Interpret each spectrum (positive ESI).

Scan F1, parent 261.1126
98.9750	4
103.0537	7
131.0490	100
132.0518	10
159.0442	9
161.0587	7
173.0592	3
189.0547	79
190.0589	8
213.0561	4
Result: Tentatively Isomeranzin, COc1ccc2ccc(=O)oc2c1CC(=O)C(C)C or a related isomer (C15H16O4, [M+H]+). Class: Coumarins and derivatives. Confidence 0.55. Retention 4.8 min.
Ranked candidates: 13% Meranzin, COc1ccc2ccc(=O)oc2c1CC(O)C(C)(C)O as [M+H-H2O]+; 9% Isomeranzin, COc1ccc2ccc(=O)oc2c1CC(=O)C(C)C as [M+H]+; 8% Meranzin, COc1ccc2ccc(=O)oc2c1CC1OC1(C)C as [M+H]+; 70% something else

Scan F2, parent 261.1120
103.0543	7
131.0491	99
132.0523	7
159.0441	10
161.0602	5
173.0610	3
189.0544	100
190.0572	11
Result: Tentatively Isomeranzin, COc1ccc2ccc(=O)oc2c1CC(=O)C(C)C or a related isomer (C15H16O4, [M+H]+). Class: Coumarins and derivatives. Confidence 0.56. Retention 4.9 min.
Ranked candidates: 13% Meranzin, COc1ccc2ccc(=O)oc2c1CC(O)C(C)(C)O as [M+H-H2O]+; 9% Isomeranzin, COc1ccc2ccc(=O)oc2c1CC(=O)C(C)C as [M+H]+; 8% Meranzin, COc1ccc2ccc(=O)oc2c1CC1OC1(C)C as [M+H]+; 70% something else

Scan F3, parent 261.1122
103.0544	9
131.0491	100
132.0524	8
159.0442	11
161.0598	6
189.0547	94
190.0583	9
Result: Fragments: 189.0547 C11H9O3+, 161.0598 C10H9O2+, 159.0442 C10H7O2+, 131.0491 C9H7O+, 103.0544 C8H7+. Tentatively Isomeranzin, COc1ccc2ccc(=O)oc2c1CC(=O)C(C)C or a related isomer (C15H16O4, [M+H]+). Class: Coumarins and derivatives. Confidence 0.56. Retention 4.9 min.
Ranked candidates: 13% Meranzin, COc1ccc2ccc(=O)oc2c1CC(O)C(C)(C)O as [M+H-H2O]+; 9% Isomeranzin, COc1ccc2ccc(=O)oc2c1CC(=O)C(C)C as [M+H]+; 8% Meranzin, COc1ccc2ccc(=O)oc2c1CC1OC1(C)C as [M+H]+; 70% something else

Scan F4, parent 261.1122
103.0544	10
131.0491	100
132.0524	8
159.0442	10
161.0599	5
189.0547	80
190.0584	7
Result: Tentatively Isomeranzin, COc1ccc2ccc(=O)oc2c1CC(=O)C(C)C or a related isomer (C15H16O4, [M+H]+). Class: Coumarins and derivatives. Confidence 0.56. Retention 4.9 min.
Ranked candidates: 13% Meranzin, COc1ccc2ccc(=O)oc2c1CC(O)C(C)(C)O as [M+H-H2O]+; 9% Isomeranzin, COc1ccc2ccc(=O)oc2c1CC(=O)C(C)C as [M+H]+; 8% Meranzin, COc1ccc2ccc(=O)oc2c1CC1OC1(C)C as [M+H]+; 70% something else

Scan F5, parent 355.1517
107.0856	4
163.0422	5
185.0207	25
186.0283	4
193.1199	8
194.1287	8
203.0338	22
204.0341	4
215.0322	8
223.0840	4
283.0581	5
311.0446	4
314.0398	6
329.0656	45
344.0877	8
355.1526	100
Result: Composition C19H24NaO5+; not identified further. A better scan would help confirm this. Retention 5.2 min.

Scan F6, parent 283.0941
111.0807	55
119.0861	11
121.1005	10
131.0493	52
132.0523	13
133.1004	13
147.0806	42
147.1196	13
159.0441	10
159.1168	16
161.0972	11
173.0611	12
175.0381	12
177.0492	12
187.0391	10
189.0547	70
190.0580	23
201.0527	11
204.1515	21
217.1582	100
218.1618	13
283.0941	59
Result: Fragment formulas: 189.0547 C11H9O3+, 131.0493 C9H7O+, 111.0807 C7H11O+. C15H16NaO4+; most likely C15H16O4 as [M+Na]+. No structure assigned. Class: Coumarins and derivatives. Confidence 0.98. Retention 5.3 min.
Ranked candidates for C15H16O4 [M+Na]+: 9% Auraptenol, C=C(C)C(O)Cc1c(OC)ccc2ccc(=O)oc12; 9% Meranzin, COc1ccc2ccc(=O)oc2c1CC1OC1(C)C; 82% something else

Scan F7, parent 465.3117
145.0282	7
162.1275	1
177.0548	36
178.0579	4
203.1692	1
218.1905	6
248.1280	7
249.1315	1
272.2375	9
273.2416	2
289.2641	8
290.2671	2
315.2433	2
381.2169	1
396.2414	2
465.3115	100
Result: Candidate ion formulas, none certain: C29H41N2O3+ (77% of fragment height). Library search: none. Retention 5.5 min.

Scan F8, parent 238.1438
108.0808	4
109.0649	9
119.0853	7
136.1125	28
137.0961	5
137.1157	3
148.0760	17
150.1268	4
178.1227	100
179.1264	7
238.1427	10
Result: Neutral losses: C2H4O2 to 178.1227. C13H20NO3+; most likely C13H19NO3 as [M+H]+. No structure assigned. Confidence 0.86. Retention 5.5 min.

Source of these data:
Source given for the study: food metagenome
Instrument: maXis
Extract: ethanol-water (19:1)
Food category: food_source_plant
Material: Orange_peel
Setting: solid material, frozen
Method: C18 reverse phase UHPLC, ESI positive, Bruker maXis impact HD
Data set: GFOP - Food - Beverage - Data set 1
